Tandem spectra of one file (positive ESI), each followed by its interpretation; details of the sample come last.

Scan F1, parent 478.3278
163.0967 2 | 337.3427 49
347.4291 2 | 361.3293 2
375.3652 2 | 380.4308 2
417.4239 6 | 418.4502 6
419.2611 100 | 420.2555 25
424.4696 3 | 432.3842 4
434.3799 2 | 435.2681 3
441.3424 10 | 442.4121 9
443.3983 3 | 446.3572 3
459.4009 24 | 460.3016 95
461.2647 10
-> Ion formula C24H49NO6P+; adduct and structure open. A better scan would help confirm this. Some main peaks are unassigned, so the spectrum may be mixed. tR 445 s.

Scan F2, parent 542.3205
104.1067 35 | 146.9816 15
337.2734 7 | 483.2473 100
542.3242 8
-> C26H50NNaO7P+; most likely C26H50NO7P as [M+Na]+. No structure assigned. Likely class: Glycerophospholipids. tR 431 s.
Fragment ions: 104.1067 C5H14NO+; 146.9816 C2H5NaO4P+; 337.2734 C21H37O3+; 483.2473 C23H41NaO7P+; 542.3242 precursor

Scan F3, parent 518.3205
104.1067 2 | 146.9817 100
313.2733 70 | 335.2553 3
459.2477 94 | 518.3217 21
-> Tentatively the lipid LPC 16:0 (C24H50NO7P, [M+Na]+). tR 433 s.
Fragment ions: 146.9817 C2H5NaO4P+; 313.2733 C19H37O3+; 459.2477 C21H41NaO7P+; 518.3217 precursor

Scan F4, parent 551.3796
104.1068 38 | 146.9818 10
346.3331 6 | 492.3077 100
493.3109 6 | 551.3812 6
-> Precursor loses C3H9N to 492.3077. By mass alone: 104.1068 C5H14NO+. Formula: undetermined. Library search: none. tR 461 s.

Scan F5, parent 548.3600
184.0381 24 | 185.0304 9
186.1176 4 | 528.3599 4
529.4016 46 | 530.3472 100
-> Tentative composition C28H53NO7P+. The selected precursor is its M+2 isotope peak. tR 437 s.

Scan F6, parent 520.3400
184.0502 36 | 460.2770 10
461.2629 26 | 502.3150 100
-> Ion formula C26H51NO7P+; adduct and structure open. A better scan would help confirm this. Some main peaks are unassigned, so the spectrum may be mixed. tR 434 s.

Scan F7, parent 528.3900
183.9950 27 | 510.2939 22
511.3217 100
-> Tentative composition C29H54NO7+. A better scan would help confirm this. Some main peaks are unassigned, so the spectrum may be mixed. tR 464 s.

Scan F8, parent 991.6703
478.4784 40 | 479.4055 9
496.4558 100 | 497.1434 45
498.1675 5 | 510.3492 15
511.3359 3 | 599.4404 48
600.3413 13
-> Ion formula C48H101N2O14P2+; adduct and structure open. A better scan would help confirm this. tR 450 s.

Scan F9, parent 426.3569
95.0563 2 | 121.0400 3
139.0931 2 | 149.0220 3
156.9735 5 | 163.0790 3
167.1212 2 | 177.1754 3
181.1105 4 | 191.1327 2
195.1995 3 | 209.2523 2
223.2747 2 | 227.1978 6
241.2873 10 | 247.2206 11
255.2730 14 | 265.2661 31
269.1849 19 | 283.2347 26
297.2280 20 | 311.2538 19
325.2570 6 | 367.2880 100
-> Tentative composition C25H48NO4+. Some main peaks are unassigned, so the spectrum may be mixed. tR 449 s.

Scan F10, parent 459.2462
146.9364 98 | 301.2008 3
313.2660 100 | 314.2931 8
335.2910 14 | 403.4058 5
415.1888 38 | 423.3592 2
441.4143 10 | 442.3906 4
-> Tentative composition C21H41NaO7P+. A better scan would help confirm this. tR 454 s.

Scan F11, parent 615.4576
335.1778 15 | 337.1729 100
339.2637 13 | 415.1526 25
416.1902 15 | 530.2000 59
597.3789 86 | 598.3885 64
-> Ion formula C36H64NaO6+; adduct and structure open. This ion alone may not settle the call. tR 428 s.

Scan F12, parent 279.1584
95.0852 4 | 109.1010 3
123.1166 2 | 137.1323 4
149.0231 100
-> Tentatively Dibutyl phthalate, CCCCOC(=O)c1ccccc1C(=O)OCCCC or a related isomer (C16H22O4, [M+H]+). Likely class: Benzene and substituted derivatives. tR 447 s.
Structure candidates for C16H22O4 [M+H]+, most likely first: Dibutyl phthalate, CCCCOC(=O)c1ccccc1C(=O)OCCCC, p=0.52; Diisobutyl phthalate, CC(C)COC(=O)c1ccccc1C(=O)OCC(C)C, p=0.07; MEHP, CCCCC(CC)COC(=O)c1ccccc1C(=O)O, p=0.05; none of these, p=0.36
Fragment ions: 95.0852 C7H11+; 149.0231 C8H5O3+

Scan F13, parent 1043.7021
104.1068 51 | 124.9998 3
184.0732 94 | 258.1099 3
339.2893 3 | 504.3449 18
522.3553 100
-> Ion formula C52H105N2O14P2+; adduct and structure open. Likely class: Glycerophospholipids. tR 467 s.
Fragment ions: 104.1068 C5H14NO+; 184.0732 C5H15NO4P+

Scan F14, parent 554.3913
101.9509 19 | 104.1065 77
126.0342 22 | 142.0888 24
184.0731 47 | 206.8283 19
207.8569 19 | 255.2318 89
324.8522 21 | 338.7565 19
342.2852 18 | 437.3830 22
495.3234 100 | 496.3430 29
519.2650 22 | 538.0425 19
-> Tentative composition C26H57N3O7P+. A better scan would help confirm this. tR 460 s.

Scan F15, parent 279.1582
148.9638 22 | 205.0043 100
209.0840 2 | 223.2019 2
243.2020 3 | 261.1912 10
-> Ion formula C16H23O4+; adduct and structure open. A better scan would help confirm this. Some main peaks are unassigned, so the spectrum may be mixed. tR 468 s.

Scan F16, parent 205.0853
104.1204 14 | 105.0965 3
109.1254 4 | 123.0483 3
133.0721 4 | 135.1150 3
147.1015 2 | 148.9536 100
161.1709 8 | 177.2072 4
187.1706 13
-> Tentative composition C12H13O3+. A better scan would help confirm this. Some main peaks are unassigned, so the spectrum may be mixed. tR 424 s.

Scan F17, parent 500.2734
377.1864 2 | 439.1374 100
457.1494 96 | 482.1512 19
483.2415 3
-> Ion formula C23H44NNaO7P+; adduct and structure open. A better scan would help confirm this. Some main peaks are unassigned, so the spectrum may be mixed. tR 423 s.

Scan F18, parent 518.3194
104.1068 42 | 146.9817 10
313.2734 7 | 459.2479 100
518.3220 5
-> Probably LPC 16:0, C24H50NO7P, as [M+Na]+. tR 458 s.
Fragment ions: 104.1068 C5H14NO+; 146.9817 C2H5NaO4P+; 313.2734 C19H37O3+; 459.2479 C21H41NaO7P+; 518.3220 precursor

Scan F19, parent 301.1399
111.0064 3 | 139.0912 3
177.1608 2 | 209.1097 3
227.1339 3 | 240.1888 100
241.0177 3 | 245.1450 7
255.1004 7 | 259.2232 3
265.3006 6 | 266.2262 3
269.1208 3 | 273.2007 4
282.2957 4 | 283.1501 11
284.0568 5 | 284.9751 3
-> Ion formula C16H22NaO4+; adduct and structure open. This ion alone may not settle the call. tR 439 s.

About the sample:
Sample origin: Homo sapiens
Mass spectrometer: LTQ Velos ETD
Preparation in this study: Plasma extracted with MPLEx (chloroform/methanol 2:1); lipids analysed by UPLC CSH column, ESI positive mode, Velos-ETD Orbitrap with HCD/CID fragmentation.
Material: blood plasma
Method: LC-MS/MS lipidomics, positive mode
Clinical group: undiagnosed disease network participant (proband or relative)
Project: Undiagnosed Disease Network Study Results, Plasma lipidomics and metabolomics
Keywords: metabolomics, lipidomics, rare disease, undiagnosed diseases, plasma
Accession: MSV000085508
